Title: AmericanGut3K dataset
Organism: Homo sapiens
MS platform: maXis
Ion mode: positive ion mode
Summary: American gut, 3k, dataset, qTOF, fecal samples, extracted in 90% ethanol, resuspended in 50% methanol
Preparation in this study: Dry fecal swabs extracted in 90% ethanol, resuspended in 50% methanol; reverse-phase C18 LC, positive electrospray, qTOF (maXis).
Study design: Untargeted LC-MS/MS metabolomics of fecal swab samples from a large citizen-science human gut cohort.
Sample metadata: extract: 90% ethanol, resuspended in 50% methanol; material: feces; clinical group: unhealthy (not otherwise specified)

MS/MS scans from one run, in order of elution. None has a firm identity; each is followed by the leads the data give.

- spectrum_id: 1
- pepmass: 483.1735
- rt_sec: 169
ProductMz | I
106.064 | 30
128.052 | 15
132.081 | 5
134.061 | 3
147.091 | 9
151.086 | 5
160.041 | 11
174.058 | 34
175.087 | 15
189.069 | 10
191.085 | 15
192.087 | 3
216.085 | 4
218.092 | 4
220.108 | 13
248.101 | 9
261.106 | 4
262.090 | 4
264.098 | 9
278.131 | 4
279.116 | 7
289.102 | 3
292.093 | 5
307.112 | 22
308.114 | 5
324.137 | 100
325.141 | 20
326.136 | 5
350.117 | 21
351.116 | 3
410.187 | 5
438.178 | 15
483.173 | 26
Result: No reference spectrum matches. No confident formula. Low-mass fragments fit 147.091 C9H11N2+, 106.064 C7H8N+.

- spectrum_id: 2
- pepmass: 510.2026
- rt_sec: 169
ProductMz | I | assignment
89.107 | 7 | C4H13N2+
99.091 | 34 | C5H11N2+
100.077 | 7 | 
106.064 | 49 | C7H8N+
115.088 | 6 | 
117.100 | 12 | 
128.053 | 13 | C6H10NS+
143.080 | 10 | 
147.089 | 6 | 
151.082 | 6 | 
160.043 | 7 | C6H10NO2S+
174.059 | 14 | C7H12NO2S+
175.086 | 10 | C10H11N2O+
189.068 | 10 | C7H13N2O2S+
191.084 | 11 | 
248.140 | 22 | 
261.112 | 4 | 
276.134 | 25 | C14H18N3O3+
277.134 | 7 | 
278.132 | 5 | C14H20N3OS+
279.114 | 5 | C17H15N2O2+
307.109 | 22 | C15H19N2O3S+
308.114 | 10 | 
309.113 | 6 | 
324.139 | 100 | 
325.139 | 10 | C15H21N2O6+
326.143 | 7 | 
350.116 | 23 | C16H20N3O4S+
351.124 | 6 | 
415.254 | 5 | 
438.216 | 30 | C20H32N5O4S+ (C2O3 lost)
439.215 | 8 | 
448.202 | 11 | C21H30N5O4S+ (CH2O3 lost)
466.212 | 41 | C21H32N5O5S+ (CO2 lost)
467.213 | 14 | 
510.206 | 19 | C22H32N5O7S+ precursor
Result: Ion formula probably C22H32N5O7S+.

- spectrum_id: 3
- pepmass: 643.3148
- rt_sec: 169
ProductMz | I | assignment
106.066 | 6 | 
133.086 | 7 | C6H13O3+
135.044 | 3 | C8H7O2+
147.094 | 2 | 
160.043 | 4 | 
177.113 | 5 | 
189.007 | 2 | 
221.133 | 3 | C17H17+
227.105 | 3 | 
228.107 | 2 | 
241.027 | 2 | 
246.073 | 2 | 
248.140 | 4 | C15H20O3+•
251.106 | 2 | C17H15O2+
271.036 | 3 | 
276.136 | 5 | C16H20O4+•
345.939 | 2 | 
371.227 | 25 | C16H35O9+
372.238 | 3 | 
437.253 | 3 | C24H37O7+
461.239 | 2 | 
468.186 | 3 | 
481.259 | 14 | C20H42NaO11+
482.263 | 3 | 
482.300 | 3 | 
486.662 | 3 | 
512.620 | 2 | 
548.224 | 2 | 
550.071 | 2 | 
615.604 | 2 | 
627.310 | 3 | 
640.261 | 3 | 
640.312 | 14 | 
641.220 | 4 | 
641.318 | 6 | 
643.317 | 100 | C26H52NaO16+ precursor
Result: Likely formula C26H52O16 ([M+Na]+, ion C26H52NaO16+). This scan alone may not settle the call.
Structure candidates for C26H52O16 [M+Na]+, most likely first: OCCOCCOCCOCCOCCOCCOCCOCCOCCOCCOC1OC(CO)C(O)C(O)C1O (in silico), p=11%; OCCOCCOCCOCCOCCOCCOCCOCCOCCOCCOCC1OC(O)C(O)C(O)C1O, p=3%; something else, p=86%

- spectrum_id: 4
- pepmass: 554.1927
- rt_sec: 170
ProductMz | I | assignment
99.090 | 28 | 
100.075 | 8 | C5H10NO+
106.065 | 41 | C7H8N+
115.086 | 11 | C5H11N2O+
117.102 | 17 | C5H13N2O+
132.079 | 5 | 
143.082 | 6 | C6H11N2O2+
147.089 | 8 | 
151.085 | 7 | 
160.041 | 9 | 
174.057 | 25 | C7H12NO2S+
175.085 | 10 | C10H11N2O+
189.068 | 9 | 
191.084 | 10 | C7H15N2O2S+
201.067 | 5 | 
217.064 | 5 | 
248.139 | 23 | C13H18N3O2+
276.134 | 38 | C14H18N3O3+
277.132 | 5 | 
279.113 | 6 | 
307.111 | 23 | C15H19N2O3S+
320.120 | 9 | C10H18N5O7+
324.137 | 100 | 
325.139 | 16 | 
333.087 | 9 | 
350.116 | 13 | C16H20N3O4S+
368.130 | 8 | C21H22NO3S+
438.218 | 17 | C20H32N5O4S+
448.205 | 5 | 
466.210 | 28 | C21H32N5O5S+ (C2O4 lost)
467.216 | 11 | 
468.214 | 6 | 
482.201 | 6 | 
492.188 | 12 | C22H30N5O6S+ (CH2O3 lost)
510.203 | 7 | C22H32N5O7S+ (CO2 lost)
554.197 | 13 | 
Result: Likely formula C23H31N5O9S ([M+H]+, ion C23H32N5O9S+).
Structure candidates for C23H31N5O9S [M+H]+, most likely first: CCN(CCNC(=O)NC(C(=O)NC(C(=O)O)C1NC(C(=O)O)C(C)(C)S1)c1ccccc1)C(=O)C(=O)O, p=28%; something else, p=72%

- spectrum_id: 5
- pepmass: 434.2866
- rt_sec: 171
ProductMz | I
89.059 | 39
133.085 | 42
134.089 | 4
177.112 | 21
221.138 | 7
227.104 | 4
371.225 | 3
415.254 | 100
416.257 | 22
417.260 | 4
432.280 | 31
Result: [M+NH4]+ of C18H38O10; best candidate, uncertain: Nonaethylene glycol, OCCOCCOCCOCCOCCOCCOCCOCCOCCO. What was isolated is the M+2 isotope of that ion.

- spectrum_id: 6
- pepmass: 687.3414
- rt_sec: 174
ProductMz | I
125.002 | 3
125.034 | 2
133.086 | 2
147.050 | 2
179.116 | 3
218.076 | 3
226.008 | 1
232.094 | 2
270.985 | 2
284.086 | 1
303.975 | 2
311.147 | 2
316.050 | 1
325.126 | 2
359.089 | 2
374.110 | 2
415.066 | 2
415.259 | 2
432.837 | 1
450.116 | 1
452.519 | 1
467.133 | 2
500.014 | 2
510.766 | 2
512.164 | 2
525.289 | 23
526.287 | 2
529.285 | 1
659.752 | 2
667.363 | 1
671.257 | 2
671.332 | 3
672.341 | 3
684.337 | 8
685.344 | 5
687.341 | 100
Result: Ion formula probably C28H56NaO17+. This scan alone may not settle the call.

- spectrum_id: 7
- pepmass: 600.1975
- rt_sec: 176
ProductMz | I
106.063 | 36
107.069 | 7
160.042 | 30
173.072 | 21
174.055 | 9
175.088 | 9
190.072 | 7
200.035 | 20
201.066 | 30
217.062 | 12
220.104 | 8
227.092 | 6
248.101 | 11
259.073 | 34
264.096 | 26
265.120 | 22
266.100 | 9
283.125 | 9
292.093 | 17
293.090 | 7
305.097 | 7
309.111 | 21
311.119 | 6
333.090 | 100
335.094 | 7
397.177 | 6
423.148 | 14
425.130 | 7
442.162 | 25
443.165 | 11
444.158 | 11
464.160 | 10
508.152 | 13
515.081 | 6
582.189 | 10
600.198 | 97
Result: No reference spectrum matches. Tentative formulas, best first: C28H36NNaO10P+ 0.10.

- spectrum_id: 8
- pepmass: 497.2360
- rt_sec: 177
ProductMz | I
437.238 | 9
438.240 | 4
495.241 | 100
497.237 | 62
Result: Ion formula probably C20H42KO11+. Another ion of the same compound would help confirm this. Much of the strong signal is not assigned to this ion.

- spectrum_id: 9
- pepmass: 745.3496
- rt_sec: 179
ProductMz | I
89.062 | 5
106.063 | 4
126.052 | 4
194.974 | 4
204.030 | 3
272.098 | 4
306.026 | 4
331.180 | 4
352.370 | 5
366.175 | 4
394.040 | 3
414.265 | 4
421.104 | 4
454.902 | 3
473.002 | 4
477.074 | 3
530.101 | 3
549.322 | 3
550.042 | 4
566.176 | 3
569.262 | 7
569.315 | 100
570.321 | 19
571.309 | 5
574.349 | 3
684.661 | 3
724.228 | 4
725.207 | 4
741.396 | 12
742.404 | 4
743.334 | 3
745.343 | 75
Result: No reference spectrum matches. No confident formula. Mass differences fit C6H8O6 to 569.315.

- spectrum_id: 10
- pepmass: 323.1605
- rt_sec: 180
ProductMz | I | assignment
124.076 | 29 | C7H10NO+
125.078 | 3 | 
136.075 | 21 | C8H10NO+
164.070 | 81 | C9H10NO2+
165.073 | 6 | 
182.080 | 100 | C9H12NO3+
183.082 | 11 | 
323.160 | 4 | C16H23N2O5+ precursor
Result: Ion formula probably C16H23N2O5+.

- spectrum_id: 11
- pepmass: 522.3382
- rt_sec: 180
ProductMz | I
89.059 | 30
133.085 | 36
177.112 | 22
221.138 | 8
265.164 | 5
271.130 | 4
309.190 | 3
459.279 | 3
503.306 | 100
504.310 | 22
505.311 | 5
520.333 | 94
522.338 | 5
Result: [M+NH4]+ of C22H46O12; best candidate, uncertain: undecaethylene glycol, OCCOCCOCCOCCOCCOCCOCCOCCOCCOCCOCCO. What was isolated is the M+2 isotope of that ion.

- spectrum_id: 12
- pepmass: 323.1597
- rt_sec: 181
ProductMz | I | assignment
124.075 | 26 | C7H10NO+
125.077 | 4 | 
136.076 | 24 | C8H10NO+
164.070 | 75 | C9H10NO2+
165.072 | 8 | 
182.080 | 100 | C9H12NO3+
183.085 | 9 | 
Result: Ion formula probably C16H23N2O5+.

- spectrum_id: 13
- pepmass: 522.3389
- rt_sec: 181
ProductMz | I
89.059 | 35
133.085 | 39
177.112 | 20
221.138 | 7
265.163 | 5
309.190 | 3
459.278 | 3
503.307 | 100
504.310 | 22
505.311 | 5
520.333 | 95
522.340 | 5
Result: [M+NH4]+ of C22H46O12; best candidate, uncertain: undecaethylene glycol, OCCOCCOCCOCCOCCOCCOCCOCCOCCOCCOCCO. What was isolated is the M+2 isotope of that ion.

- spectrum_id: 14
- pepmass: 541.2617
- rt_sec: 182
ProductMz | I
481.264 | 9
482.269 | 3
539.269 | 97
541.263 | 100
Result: Ion formula probably C22H46KO12+. This scan alone may not settle the call.

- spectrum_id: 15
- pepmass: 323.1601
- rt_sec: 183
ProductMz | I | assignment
107.063 | 3 | 
115.082 | 4 | 
117.059 | 3 | 
122.058 | 4 | 
124.075 | 24 | C7H10NO+
125.080 | 3 | 
130.999 | 3 | 
132.041 | 4 | 
136.077 | 20 | 
138.091 | 4 | C8H12NO+
164.070 | 81 | C9H10NO2+
174.053 | 5 | 
176.069 | 4 | 
182.081 | 100 | C9H12NO3+
183.086 | 15 | 
188.072 | 4 | 
221.091 | 5 | C11H13N2O3+
229.021 | 3 | 
239.088 | 3 | 
251.096 | 3 | 
257.030 | 3 | 
263.099 | 3 | 
271.044 | 4 | 
272.033 | 5 | 
306.079 | 4 | 
323.157 | 3 | C16H23N2O5+ precursor
Result: Likely formula C16H22N2O5 ([M+H]+, ion C16H23N2O5+). This scan alone may not settle the call.

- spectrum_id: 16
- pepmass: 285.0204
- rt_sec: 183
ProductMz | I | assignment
92.048 | 9 | C6H6N+ from *c1ccc(N)cc1
108.044 | 8 | C6H6NO+
130.018 | 4 | 
156.011 | 100 | C6H6NO2S+ from *S(=O)(=O)c1ccc(N)cc1
158.005 | 4 | 
252.075 | 3 | 
285.020 | 29 | C10H10ClN4O2S+ precursor
Result: Likely Sulfachloropyridazine, Nc1ccc(S(=O)(=O)Nc2ccc(Cl)nn2)cc1 (C10H9ClN4O2S, [M+H]+). Class: Benzene and substituted derivatives.
Structure candidates for C10H9ClN4O2S [M+H]+, most likely first: Sulfachloropyridazine, Nc1ccc(S(=O)(=O)Nc2ccc(Cl)nn2)cc1, p=88%; Sulfaclozine, Nc1ccc(S(=O)(=O)Nc2cncc(Cl)n2)cc1, p=4%; something else, p=8%
